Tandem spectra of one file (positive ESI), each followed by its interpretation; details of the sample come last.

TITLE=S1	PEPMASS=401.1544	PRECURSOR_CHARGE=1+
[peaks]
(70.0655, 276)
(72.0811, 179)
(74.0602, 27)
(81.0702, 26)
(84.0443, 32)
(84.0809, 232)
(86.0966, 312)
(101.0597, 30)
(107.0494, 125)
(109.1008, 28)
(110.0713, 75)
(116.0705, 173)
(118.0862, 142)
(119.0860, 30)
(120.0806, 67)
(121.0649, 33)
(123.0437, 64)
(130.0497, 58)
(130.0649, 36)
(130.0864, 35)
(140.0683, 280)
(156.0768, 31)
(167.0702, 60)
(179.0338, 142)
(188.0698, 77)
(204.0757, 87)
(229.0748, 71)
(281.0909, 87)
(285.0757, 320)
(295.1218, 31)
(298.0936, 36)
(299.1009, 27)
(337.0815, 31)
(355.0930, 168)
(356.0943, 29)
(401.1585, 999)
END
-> Low-mass fragments fit 130.0649 C9H8N+, 130.0497 C5H8NO3+, 120.0806 C8H10N+, 119.0860 C9H11+, 118.0862 C5H12NO2+, 116.0705 C5H10NO2+, 109.1008 C8H13+, 86.0966 C5H12N+, 84.0809 C5H10N+, 84.0443 C4H6NO+, 81.0702 C6H9+, 74.0602 C3H8NO+, 72.0811 C4H10N+, 70.0655 C4H8N+. Formula: undetermined. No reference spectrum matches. Retention time: 2.6 min.

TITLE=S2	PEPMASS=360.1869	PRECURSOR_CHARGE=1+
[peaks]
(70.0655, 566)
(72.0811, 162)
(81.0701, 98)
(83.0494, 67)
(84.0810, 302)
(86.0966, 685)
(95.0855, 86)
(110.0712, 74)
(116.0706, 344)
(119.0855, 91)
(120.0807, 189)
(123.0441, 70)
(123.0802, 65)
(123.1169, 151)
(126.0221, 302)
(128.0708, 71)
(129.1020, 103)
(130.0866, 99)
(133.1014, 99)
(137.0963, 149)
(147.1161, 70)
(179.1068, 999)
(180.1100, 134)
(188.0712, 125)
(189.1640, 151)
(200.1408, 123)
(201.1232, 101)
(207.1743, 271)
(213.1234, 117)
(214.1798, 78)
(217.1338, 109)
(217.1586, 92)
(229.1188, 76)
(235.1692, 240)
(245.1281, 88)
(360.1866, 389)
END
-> Low-mass fragments fit 133.1014 C10H13+, 123.1169 C9H15+, 120.0807 C8H10N+, 119.0855 C9H11+, 116.0706 C5H10NO2+, 95.0855 C7H11+, 86.0966 C5H12N+, 84.0810 C5H10N+, 81.0701 C6H9+, 72.0811 C4H10N+, 70.0655 C4H8N+. Formula: undetermined. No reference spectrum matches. Retention time: 2.2 min.

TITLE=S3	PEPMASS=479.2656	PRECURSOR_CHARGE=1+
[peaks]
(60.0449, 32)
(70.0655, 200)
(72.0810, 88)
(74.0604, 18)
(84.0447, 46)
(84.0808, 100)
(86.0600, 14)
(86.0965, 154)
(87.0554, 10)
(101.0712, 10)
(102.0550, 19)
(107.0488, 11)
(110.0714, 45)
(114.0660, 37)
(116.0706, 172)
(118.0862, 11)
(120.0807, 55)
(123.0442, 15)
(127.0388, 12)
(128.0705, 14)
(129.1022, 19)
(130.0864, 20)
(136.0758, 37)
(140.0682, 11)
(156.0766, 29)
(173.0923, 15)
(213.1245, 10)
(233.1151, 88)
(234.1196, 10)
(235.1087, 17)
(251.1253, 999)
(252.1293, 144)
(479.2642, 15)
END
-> Low-mass fragments fit 120.0807 C8H10N+, 116.0706 C5H10NO2+, 86.0965 C5H12N+, 84.0808 C5H10N+, 72.0810 C4H10N+, 70.0655 C4H8N+. Formula: undetermined. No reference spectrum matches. Retention time: 2.1 min.

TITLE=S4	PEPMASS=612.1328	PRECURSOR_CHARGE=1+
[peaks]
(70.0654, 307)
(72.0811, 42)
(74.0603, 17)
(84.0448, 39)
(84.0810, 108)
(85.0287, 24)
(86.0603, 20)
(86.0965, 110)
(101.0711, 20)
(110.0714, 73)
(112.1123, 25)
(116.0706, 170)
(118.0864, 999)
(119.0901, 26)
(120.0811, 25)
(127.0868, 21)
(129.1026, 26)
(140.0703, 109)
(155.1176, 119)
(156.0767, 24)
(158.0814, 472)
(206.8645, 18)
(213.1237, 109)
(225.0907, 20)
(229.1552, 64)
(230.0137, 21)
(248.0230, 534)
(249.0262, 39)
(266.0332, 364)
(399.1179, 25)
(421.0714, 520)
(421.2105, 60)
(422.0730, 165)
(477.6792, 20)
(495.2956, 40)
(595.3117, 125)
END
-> Low-mass fragments fit 118.0864 C5H12NO2+, 116.0706 C5H10NO2+, 86.0965 C5H12N+, 84.0810 C5H10N+, 70.0654 C4H8N+. Formula: undetermined. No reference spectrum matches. Retention time: 2.1 min.

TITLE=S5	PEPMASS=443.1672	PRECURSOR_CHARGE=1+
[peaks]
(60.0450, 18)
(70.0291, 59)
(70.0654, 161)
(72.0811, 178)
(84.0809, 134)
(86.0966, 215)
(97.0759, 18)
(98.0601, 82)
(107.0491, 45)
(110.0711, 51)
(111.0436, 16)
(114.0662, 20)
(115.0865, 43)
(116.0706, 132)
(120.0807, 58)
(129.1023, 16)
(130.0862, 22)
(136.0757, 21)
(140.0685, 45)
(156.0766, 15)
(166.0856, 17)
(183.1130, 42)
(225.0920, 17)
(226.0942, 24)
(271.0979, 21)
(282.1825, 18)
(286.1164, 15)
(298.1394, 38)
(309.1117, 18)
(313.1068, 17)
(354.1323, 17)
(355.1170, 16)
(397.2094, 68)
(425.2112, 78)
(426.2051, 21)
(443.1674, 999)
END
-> Low-mass fragments fit 120.0807 C8H10N+, 116.0706 C5H10NO2+, 115.0865 C5H11N2O+, 97.0759 C5H9N2+, 86.0966 C5H12N+, 84.0809 C5H10N+, 72.0811 C4H10N+, 70.0654 C4H8N+, 70.0291 C3H4NO+, 60.0450 C2H6NO+. Formula: undetermined. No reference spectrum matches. Retention time: 2.5 min.

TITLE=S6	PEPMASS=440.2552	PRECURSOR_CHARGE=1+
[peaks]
(70.0654, 258) C4H8N+
(72.0811, 573) C4H10N+
(84.0445, 57) C4H6NO+
(84.0810, 197) C5H10N+
(86.0966, 236) C5H12N+
(107.0490, 288) C7H7O+
(110.0712, 135) C5H8N3+
(114.1025, 113) C5H12N3+
(116.0704, 193) C5H10NO2+
(120.0807, 73) C8H10N+
(130.0862, 57) C6H12NO2+
(130.1228, 157) C7H16NO+
(147.0440, 905) C9H7O2+
(148.0475, 90)
(149.0598, 66) C9H9O2+
(156.0765, 73) C6H10N3O2+
(187.0384, 129) C11H7O3+
(197.1281, 59) C10H17N2O2+
(204.1017, 94) C12H14NO2+
(205.1053, 49)
(205.1339, 90) C12H17N2O+
(206.1175, 999) C12H16NO2+
(207.1215, 163)
(218.1179, 70) C13H16NO2+
(223.1445, 124) C12H19N2O2+
(265.0860, 225) C17H13O3+ loss of C8H21N3O
(276.2060, 53) C16H26N3O+ loss of C9H8O3
(277.1897, 224) C16H25N2O2+ loss of C9H9NO2
(293.0795, 206)
(293.2045, 33)
(294.2169, 531) C16H28N3O2+ loss of C9H6O2
(295.2195, 92)
(311.0916, 52)
(351.1412, 29)
(423.2336, 31)
(440.2551, 666) precursor
END
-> Likely formula C25H33N3O4 ([M+H]+, ion C25H34N3O4+). Confidence 0.90. Retention time: 2.4 min.
Candidates for C25H33N3O4 [M+H]+, with the chance of each: O=C(C=Cc1ccc(O)cc1)NCCCCNCCCNC(=O)CCc1ccc(O)cc1 (in silico) 6% | NCCCCN(CCCNC(=O)CCc1ccc(O)cc1)C(=O)C=Cc1ccc(O)cc1 (in silico) 4% | something else 90%

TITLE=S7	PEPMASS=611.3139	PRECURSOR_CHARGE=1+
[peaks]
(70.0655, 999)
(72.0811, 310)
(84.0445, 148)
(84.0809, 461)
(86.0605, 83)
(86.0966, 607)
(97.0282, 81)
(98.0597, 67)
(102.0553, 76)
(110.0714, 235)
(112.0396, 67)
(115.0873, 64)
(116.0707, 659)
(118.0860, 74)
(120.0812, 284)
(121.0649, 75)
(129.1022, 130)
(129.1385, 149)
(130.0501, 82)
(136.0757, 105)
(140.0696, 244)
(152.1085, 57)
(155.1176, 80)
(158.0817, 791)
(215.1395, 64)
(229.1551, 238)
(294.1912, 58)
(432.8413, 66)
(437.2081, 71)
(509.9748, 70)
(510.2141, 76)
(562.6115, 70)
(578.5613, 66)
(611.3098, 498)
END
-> Low-mass fragments fit 158.0817 C7H12NO3+, 130.0501 C5H8NO3+, 129.1385 C7H17N2+, 120.0812 C8H10N+, 118.0860 C5H12NO2+, 116.0707 C5H10NO2+, 115.0873 C5H11N2O+, 112.0396 C5H6NO2+, 102.0553 C4H8NO2+, 86.0966 C5H12N+, 86.0605 C4H8NO+, 84.0809 C5H10N+, 84.0445 C4H6NO+, 72.0811 C4H10N+, 70.0655 C4H8N+. Formula: undetermined. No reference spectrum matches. Retention time: 2.3 min.

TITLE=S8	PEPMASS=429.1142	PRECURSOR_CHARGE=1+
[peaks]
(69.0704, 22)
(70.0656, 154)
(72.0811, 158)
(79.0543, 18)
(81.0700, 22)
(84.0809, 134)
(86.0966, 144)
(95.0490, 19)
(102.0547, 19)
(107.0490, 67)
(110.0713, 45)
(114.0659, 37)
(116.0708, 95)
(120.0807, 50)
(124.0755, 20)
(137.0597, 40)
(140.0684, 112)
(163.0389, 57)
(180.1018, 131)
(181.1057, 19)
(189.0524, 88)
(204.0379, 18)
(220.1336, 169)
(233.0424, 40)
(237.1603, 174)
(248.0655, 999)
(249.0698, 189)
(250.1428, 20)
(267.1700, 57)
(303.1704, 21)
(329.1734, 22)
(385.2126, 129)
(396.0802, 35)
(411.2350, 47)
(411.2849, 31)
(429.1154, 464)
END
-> Low-mass fragments fit 120.0807 C8H10N+, 116.0708 C5H10NO2+, 86.0966 C5H12N+, 84.0809 C5H10N+, 72.0811 C4H10N+, 70.0656 C4H8N+. Formula: undetermined. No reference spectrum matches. Retention time: 2.7 min.

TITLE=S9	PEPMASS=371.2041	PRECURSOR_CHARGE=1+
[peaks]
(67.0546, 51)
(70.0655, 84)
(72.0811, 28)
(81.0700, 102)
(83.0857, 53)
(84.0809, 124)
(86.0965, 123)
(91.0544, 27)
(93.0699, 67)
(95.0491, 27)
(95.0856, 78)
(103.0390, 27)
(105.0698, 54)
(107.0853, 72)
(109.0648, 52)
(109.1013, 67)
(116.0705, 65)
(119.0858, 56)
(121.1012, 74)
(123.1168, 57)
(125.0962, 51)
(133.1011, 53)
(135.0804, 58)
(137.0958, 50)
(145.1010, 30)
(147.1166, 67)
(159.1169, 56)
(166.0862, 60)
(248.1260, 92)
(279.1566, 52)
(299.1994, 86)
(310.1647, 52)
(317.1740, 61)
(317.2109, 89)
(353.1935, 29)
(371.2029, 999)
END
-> Mass differences fit H2O to 353.1935, 3 H2O to 317.1740. Low-mass fragments fit 159.1169 C12H15+, 147.1166 C11H15+, 145.1010 C11H13+, 133.1011 C10H13+, 123.1168 C9H15+, 121.1012 C9H13+, 119.0858 C9H11+, 116.0705 C5H10NO2+, 109.1013 C8H13+, 107.0853 C8H11+, 105.0698 C8H9+, 103.0390 C4H7O3+, 95.0856 C7H11+, 93.0699 C7H9+, 91.0544 C7H7+, 86.0965 C5H12N+, 84.0809 C5H10N+, 83.0857 C6H11+, 81.0700 C6H9+, 72.0811 C4H10N+, 70.0655 C4H8N+, 67.0546 C5H7+. Formula: undetermined. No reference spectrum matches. Retention time: 2.9 min.

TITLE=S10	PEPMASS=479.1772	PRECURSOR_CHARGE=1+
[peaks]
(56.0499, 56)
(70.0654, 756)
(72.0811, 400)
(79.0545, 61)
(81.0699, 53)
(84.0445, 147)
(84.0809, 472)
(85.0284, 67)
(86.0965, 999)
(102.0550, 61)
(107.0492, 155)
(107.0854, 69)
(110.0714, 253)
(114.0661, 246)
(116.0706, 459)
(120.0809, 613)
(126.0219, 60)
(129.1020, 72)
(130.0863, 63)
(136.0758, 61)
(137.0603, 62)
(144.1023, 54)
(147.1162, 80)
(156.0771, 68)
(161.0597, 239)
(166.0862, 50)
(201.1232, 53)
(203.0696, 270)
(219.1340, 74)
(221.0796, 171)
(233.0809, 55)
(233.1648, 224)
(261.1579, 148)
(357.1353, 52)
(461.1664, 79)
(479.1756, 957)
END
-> Low-mass fragments fit 120.0809 C8H10N+, 116.0706 C5H10NO2+, 107.0854 C8H11+, 102.0550 C4H8NO2+, 86.0965 C5H12N+, 85.0284 C4H5O2+, 84.0809 C5H10N+, 84.0445 C4H6NO+, 81.0699 C6H9+, 79.0545 C6H7+, 72.0811 C4H10N+, 70.0654 C4H8N+, 56.0499 C3H6N+. Ranked ion formulas (unconfirmed): C21H27N4O9+ 0.21. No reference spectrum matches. Retention time: 2.5 min.

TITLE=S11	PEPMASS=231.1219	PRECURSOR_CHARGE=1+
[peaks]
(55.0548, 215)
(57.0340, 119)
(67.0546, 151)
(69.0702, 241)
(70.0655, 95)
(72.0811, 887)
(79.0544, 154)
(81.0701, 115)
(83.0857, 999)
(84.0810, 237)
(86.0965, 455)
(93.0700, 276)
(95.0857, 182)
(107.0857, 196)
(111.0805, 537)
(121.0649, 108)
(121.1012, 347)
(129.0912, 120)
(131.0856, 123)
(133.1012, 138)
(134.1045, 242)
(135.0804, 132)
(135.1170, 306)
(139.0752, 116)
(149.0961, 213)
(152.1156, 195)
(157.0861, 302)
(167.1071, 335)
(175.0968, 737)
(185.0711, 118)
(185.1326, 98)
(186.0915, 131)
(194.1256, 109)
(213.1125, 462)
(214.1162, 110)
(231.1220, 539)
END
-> Mass differences fit H2O to 213.1125, CH2O2 + H2O to 167.1071, C6H10O5 to 69.0702. Low-mass fragments fit 133.1012 C10H13+, 131.0856 C10H11+, 121.1012 C9H13+, 107.0857 C8H11+, 95.0857 C7H11+, 93.0700 C7H9+, 86.0965 C5H12N+, 84.0810 C5H10N+, 83.0857 C6H11+, 81.0701 C6H9+, 79.0544 C6H7+, 72.0811 C4H10N+, 70.0655 C4H8N+, 69.0702 C5H9+, 67.0546 C5H7+, 57.0340 C3H5O+, 55.0548 C4H7+. Formula: undetermined. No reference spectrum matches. Retention time: 2.3 min.

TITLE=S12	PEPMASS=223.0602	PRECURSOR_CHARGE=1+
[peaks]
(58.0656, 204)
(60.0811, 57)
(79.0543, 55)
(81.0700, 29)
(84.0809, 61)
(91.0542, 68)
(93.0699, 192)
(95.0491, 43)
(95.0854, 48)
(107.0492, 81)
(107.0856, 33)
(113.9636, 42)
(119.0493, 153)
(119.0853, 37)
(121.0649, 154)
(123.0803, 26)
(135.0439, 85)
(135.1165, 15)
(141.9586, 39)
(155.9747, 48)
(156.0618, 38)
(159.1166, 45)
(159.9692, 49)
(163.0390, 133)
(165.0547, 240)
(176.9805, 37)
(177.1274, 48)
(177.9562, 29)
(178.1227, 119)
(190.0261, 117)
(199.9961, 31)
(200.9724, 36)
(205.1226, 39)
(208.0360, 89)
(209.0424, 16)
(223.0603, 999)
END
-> Mass differences fit C2H4O2 to 163.0390. Low-mass fragments fit 119.0853 C9H11+, 93.0699 C7H9+, 91.0542 C7H7+, 81.0700 C6H9+, 79.0543 C6H7+, 60.0811 C3H10N+, 58.0656 C3H8N+. Formula: undetermined. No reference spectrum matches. Retention time: 2.5 min.

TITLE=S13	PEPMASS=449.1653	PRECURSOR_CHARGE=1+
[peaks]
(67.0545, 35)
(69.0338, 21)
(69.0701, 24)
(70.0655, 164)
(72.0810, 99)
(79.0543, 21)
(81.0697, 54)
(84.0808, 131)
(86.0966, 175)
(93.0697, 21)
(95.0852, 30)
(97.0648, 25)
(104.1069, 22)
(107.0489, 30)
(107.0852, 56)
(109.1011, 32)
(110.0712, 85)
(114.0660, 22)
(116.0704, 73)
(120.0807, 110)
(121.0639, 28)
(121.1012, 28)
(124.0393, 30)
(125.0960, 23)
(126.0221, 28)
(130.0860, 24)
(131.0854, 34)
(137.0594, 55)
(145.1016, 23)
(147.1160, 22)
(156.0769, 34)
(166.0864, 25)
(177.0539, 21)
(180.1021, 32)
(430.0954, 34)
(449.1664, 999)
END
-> Low-mass fragments fit 145.1016 C11H13+, 131.0854 C10H11+, 121.1012 C9H13+, 120.0807 C8H10N+, 116.0704 C5H10NO2+, 109.1011 C8H13+, 107.0852 C8H11+, 104.1069 C5H14NO+, 95.0852 C7H11+, 93.0697 C7H9+, 86.0966 C5H12N+, 84.0808 C5H10N+, 81.0697 C6H9+, 79.0543 C6H7+, 72.0810 C4H10N+, 70.0655 C4H8N+, 69.0701 C5H9+, 67.0545 C5H7+. Formula: undetermined. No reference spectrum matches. Retention time: 3.0 min.

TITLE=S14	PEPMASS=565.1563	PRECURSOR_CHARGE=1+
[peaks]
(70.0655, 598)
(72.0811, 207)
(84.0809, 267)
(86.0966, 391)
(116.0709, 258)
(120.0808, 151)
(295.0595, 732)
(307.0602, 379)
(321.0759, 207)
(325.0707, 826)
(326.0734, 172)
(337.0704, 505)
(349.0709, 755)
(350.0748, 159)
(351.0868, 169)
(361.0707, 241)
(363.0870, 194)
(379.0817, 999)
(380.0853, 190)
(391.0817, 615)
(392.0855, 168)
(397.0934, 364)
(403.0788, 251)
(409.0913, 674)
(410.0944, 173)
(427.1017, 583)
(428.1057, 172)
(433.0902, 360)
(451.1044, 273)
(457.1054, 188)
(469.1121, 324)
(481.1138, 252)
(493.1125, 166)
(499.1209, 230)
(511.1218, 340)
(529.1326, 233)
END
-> Low-mass fragments fit 120.0808 C8H10N+, 116.0709 C5H10NO2+, 86.0966 C5H12N+, 84.0809 C5H10N+, 72.0811 C4H10N+, 70.0655 C4H8N+. Ranked ion formulas (unconfirmed): C27H25N4O10+ 0.14. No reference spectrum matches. Retention time: 2.2 min.

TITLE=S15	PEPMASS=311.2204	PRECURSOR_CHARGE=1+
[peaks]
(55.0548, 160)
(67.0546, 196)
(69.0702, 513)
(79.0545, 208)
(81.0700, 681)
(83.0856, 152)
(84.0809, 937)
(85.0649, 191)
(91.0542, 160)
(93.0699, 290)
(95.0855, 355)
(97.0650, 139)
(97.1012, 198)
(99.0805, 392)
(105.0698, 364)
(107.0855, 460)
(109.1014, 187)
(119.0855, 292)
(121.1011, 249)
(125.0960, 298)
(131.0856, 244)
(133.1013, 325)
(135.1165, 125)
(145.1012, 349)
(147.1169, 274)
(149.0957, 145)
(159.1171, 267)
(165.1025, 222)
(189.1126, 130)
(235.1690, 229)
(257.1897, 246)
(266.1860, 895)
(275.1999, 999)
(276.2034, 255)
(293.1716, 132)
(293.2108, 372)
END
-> Mass differences fit H2O to 293.2108, 2 H2O to 275.1999, 3 H2O to 257.1897. Low-mass fragments fit 147.1169 C11H15+, 135.1165 C10H15+, 133.1013 C10H13+, 121.1011 C9H13+, 119.0855 C9H11+, 109.1014 C8H13+, 107.0855 C8H11+, 105.0698 C8H9+, 97.1012 C7H13+, 95.0855 C7H11+, 93.0699 C7H9+, 91.0542 C7H7+, 84.0809 C5H10N+, 83.0856 C6H11+, 81.0700 C6H9+, 79.0545 C6H7+, 69.0702 C5H9+, 67.0546 C5H7+, 55.0548 C4H7+. Formula: undetermined. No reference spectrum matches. Retention time: 2.9 min.

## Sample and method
Species: Mus musculus
Instrument: Q Exactive
Study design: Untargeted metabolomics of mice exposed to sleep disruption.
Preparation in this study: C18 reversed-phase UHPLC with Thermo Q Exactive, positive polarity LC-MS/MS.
Treatment: sleep disruption (group not specified)
Method: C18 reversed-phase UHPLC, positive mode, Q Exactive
Strain: C57BL/6N
Project: ONR MouseStudy
Keywords: Sleep disruption
Accession: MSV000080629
